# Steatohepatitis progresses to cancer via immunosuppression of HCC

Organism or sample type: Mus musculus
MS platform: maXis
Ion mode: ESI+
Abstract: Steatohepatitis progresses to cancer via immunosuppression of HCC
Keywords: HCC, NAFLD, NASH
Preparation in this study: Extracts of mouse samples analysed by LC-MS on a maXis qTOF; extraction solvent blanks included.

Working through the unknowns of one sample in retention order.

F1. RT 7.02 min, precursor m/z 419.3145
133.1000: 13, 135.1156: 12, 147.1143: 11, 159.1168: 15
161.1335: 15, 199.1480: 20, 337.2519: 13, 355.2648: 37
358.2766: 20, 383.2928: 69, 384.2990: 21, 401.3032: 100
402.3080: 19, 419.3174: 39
Composition C26H43O4+; not identified further. This scan alone may not settle the call.

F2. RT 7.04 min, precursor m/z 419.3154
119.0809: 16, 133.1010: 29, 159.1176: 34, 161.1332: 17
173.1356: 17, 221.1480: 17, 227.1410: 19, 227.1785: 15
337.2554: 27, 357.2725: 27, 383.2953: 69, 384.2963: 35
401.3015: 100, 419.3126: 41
Composition C26H43O4+; not identified further.

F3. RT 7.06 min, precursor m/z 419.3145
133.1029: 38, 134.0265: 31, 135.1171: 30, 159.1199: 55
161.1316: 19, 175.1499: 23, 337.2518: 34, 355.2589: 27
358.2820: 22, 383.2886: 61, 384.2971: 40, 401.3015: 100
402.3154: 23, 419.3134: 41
Ion formula probably C26H43O4+. Some main peaks are unassigned, so the spectrum may be mixed.

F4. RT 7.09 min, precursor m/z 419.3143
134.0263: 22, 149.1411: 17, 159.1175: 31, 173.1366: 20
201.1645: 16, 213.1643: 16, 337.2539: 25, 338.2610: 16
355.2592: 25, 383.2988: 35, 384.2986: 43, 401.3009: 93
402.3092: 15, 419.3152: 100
Likely formula C26H42O4 ([M+H]+, ion C26H43O4+).

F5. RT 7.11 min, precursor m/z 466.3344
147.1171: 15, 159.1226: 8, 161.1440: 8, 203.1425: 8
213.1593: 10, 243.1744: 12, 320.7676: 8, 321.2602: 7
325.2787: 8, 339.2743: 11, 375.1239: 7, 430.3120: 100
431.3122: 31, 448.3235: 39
Ion formula probably C27H48NO3S+.

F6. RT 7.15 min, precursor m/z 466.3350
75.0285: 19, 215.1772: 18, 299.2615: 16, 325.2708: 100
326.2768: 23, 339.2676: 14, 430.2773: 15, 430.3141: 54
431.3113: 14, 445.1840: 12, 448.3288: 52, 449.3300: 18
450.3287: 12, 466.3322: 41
Ion formula probably C27H48NO3S+. This scan alone may not settle the call.

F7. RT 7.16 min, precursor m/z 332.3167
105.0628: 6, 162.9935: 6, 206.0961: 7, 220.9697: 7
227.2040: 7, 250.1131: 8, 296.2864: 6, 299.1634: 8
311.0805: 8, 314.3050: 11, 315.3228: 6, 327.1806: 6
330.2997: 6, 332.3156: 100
Ion formula probably C19H42NO3+. This scan alone may not settle the call.

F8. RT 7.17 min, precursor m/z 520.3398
86.0988: 3, 125.0002: 6 C2H6O4P+, 184.0733: 100 C5H15NO4P+, 185.0778: 6
520.3381: 35 C26H51NO7P+ precursor
Likely formula C26H50NO7P ([M+H]+, ion C26H51NO7P+).

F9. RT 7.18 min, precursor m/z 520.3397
125.0002: 5 C2H6O4P+, 184.0731: 100 C5H15NO4P+, 185.0760: 5, 502.3244: 3
520.3400: 70 C26H51NO7P+ precursor
Likely the lipid LPC 18:2 (C26H50NO7P, [M+H]+).

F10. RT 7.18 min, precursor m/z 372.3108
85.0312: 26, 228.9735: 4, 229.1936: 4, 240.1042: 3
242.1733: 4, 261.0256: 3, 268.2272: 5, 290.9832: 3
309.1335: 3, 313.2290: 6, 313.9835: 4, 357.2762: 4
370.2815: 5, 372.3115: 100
Ion formula probably C21H42NO4+.

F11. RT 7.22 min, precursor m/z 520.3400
125.0008: 8 C2H6O4P+, 184.0735: 100 C5H15NO4P+, 185.0769: 5, 520.3411: 49 C26H51NO7P+ precursor
Likely formula C26H50NO7P ([M+H]+, ion C26H51NO7P+). Class: Glycerophospholipids.

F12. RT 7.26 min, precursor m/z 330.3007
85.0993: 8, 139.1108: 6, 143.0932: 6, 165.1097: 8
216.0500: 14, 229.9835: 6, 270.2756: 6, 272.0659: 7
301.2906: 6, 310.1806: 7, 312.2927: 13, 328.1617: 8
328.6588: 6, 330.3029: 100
Ion formula probably C19H40NO3+. This scan alone may not settle the call.

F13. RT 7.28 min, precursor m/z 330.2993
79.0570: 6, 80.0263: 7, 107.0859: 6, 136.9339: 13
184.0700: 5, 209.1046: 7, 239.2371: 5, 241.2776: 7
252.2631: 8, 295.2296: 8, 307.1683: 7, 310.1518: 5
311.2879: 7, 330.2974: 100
Mass differences fit C3H9NO2 to 239.2371. By mass alone: 107.0859 C8H11+. No formula scored well. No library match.

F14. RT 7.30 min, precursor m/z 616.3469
81.0353: 6, 127.0424: 6 C9H5N+•, 171.1143: 7, 207.0023: 6
243.0111: 6, 268.0552: 12, 286.0696: 62 C8H17NO8P+, 287.0697: 8 C12H16O6P+
313.2798: 13, 537.2640: 10, 580.3416: 6, 598.3326: 10
614.2491: 8, 616.3466: 100 C27H55NO12P+ precursor
Likely formula C27H54NO12P ([M+H]+, ion C27H55NO12P+). Class: Glycerophospholipids. This scan alone may not settle the call.
Structure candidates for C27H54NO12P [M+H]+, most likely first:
  CCCCCCCCCCCCCCCC(=O)OCC(O)COP(=O)(O)OCCNCC1(O)OCC(O)C(O)C1O 0.28
  CCCCCCCCCCCCCCCC(=O)OC(CO)COP(=O)(O)OCCNCC1(O)OCC(O)C(O)C1O 0.09
  other 0.63

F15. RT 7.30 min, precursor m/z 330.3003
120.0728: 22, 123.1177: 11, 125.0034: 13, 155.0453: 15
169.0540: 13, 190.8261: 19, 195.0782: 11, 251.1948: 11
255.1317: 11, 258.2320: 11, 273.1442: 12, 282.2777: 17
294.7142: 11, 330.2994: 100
Ion formula probably C19H40NO3+. This scan alone may not settle the call. Some main peaks are unassigned, so the spectrum may be mixed.

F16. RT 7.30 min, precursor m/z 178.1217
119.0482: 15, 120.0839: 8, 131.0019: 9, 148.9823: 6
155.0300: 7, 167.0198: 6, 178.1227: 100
Ion formula probably C11H16NO+. This scan alone may not settle the call.

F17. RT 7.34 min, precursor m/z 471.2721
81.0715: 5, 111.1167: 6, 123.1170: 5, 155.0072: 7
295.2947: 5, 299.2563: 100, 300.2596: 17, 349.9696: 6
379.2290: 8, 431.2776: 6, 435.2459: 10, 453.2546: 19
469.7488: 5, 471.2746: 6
Ion formula probably C21H44O9P+.

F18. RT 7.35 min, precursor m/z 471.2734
149.0955: 5, 155.0117: 11 C3H8O5P+, 184.0726: 8, 209.0747: 5
218.0851: 7, 243.2244: 4, 272.0184: 6, 293.1519: 6 C13H26O5P+
299.2578: 100 C18H35O3+, 300.2643: 34, 392.2502: 5, 407.1854: 5
433.4634: 7, 435.2506: 21 C21H40O7P+
Tentatively the lipid LPG 15:0 (C21H43O9P, [M+H]+). This scan alone may not settle the call.

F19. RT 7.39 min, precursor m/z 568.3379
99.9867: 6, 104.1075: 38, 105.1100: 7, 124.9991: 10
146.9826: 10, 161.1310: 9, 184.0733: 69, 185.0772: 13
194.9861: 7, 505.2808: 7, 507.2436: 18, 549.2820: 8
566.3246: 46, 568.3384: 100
Likely formula C30H50NO7P ([M+H]+, ion C30H51NO7P+).

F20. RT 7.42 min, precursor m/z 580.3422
81.0728: 20, 95.0878: 5, 121.1014: 7 C9H13+, 137.1339: 6 C10H17+
142.0314: 5, 147.1198: 6 C8H19S+, 162.0248: 7 C8H6N2S+•, 179.0491: 53
233.0605: 12, 279.2662: 5, 308.0888: 42 C13H14N3O6+, 401.3467: 5
451.3026: 7 C28H41N3S+•, 580.3403: 100 C30H50N3O6S+ precursor
[M+H]+ of C30H49N3O6S; a weak lead is CC(C)=CCCC(C)=CCCC(C)=CCCC(C)=CCNC(CCC(=O)NC(CS)C(=O)NCC(=O)O)C(=O)O or something close to it.
Structure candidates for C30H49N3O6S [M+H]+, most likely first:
  CC(C)=CCCC(C)=CCCC(C)=CCCC(C)=CCNC(CCC(=O)NC(CS)C(=O)NCC(=O)O)C(=O)O 0.68
  other 0.32

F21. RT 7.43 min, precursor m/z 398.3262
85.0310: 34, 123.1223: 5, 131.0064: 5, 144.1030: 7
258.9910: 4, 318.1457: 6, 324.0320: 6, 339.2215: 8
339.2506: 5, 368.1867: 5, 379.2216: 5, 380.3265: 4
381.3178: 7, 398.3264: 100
Ion formula probably C23H44NO4+.

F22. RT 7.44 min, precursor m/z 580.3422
76.0230: 6, 81.0707: 16 C6H9+, 95.0881: 8, 121.1017: 13 C9H13+
137.1333: 9 C10H17+, 142.0315: 6, 149.1292: 4 C6H17N2O2+, 162.0244: 19 C8H6N2S+•
179.0482: 44, 233.0572: 13 C11H9N2O4+, 291.0611: 5 C13H11N2O6+, 308.0912: 33 C10H18N3O6S+
451.3013: 13 C25H43N2O3S+, 580.3429: 100 C30H50N3O6S+ precursor
[M+H]+ of C30H49N3O6S; a weak lead is CC(C)=CCCC(C)=CCCC(C)=CCCC(C)=CCSCC(NC(=O)CCC(N)C(=O)O)C(=O)NCC(=O)O or something close to it. Class: Carboxylic acids and derivatives.
Structure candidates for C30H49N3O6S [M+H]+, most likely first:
  CC(C)=CCCC(C)=CCCC(C)=CCCC(C)=CCSCC(NC(=O)CCC(N)C(=O)O)C(=O)NCC(=O)O 0.62
  CC(C)=CCCC(C)=CCCC(C)=CCCC(C)=CCNC(CCC(=O)NC(CS)C(=O)NCC(=O)O)C(=O)O 0.09
  other 0.29

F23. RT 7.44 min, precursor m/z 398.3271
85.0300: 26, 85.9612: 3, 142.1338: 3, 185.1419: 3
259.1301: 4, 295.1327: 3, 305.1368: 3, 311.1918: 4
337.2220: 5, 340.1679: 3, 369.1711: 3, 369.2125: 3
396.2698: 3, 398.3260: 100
Composition C23H44NO4+; not identified further. This scan alone may not settle the call.

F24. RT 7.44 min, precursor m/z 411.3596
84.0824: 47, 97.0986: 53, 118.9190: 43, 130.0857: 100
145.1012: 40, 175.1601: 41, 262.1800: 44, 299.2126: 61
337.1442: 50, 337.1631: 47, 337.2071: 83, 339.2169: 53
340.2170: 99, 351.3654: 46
By mass alone: 145.1012 C11H13+. No formula scored well. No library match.

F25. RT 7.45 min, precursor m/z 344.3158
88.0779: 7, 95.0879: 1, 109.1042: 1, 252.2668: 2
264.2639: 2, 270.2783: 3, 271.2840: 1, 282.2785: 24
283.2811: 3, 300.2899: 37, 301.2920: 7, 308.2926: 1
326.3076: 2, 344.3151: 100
Composition C20H42NO3+; not identified further. This scan alone may not settle the call.

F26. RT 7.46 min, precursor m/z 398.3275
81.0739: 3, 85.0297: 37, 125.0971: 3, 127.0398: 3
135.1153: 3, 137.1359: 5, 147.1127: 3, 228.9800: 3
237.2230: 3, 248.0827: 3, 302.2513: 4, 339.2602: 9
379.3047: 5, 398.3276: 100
Composition C23H44NO4+; not identified further. This scan alone may not settle the call.

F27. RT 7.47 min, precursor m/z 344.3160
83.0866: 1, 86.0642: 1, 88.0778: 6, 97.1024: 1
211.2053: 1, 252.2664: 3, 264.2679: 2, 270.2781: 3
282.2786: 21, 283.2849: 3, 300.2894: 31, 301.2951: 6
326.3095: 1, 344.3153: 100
Composition C20H42NO3+; not identified further. This scan alone may not settle the call.

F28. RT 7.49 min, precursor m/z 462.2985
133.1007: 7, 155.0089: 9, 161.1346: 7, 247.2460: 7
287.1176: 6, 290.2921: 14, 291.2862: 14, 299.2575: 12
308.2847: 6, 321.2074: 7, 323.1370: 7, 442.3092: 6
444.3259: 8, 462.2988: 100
Ion formula probably C23H45NO6P+. This scan alone may not settle the call.

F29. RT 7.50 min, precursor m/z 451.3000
76.0243: 18, 81.0721: 16, 121.1023: 28 C9H13+, 130.0523: 16 C8H6N2+•
137.1354: 11, 149.1340: 11, 162.0220: 28 C5H8NO3S+, 173.0206: 11
179.0498: 93, 203.1792: 20 C15H23+, 313.2768: 100 C22H35N+•, 339.2017: 13 C22H29NS+•
376.6995: 13, 451.3010: 16 C25H43N2O3S+ precursor
Ion formula probably C25H43N2O3S+. This scan alone may not settle the call.
Structure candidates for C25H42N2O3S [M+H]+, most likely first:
  S-[(2E,6E,10E)-geranylgeranyl]-cysteinylglycine, CC(C)=CCCC(C)=CCCC(C)=CCCC(C)=CCSCC(N)C(=O)NCC(=O)O 0.27
  other 0.73
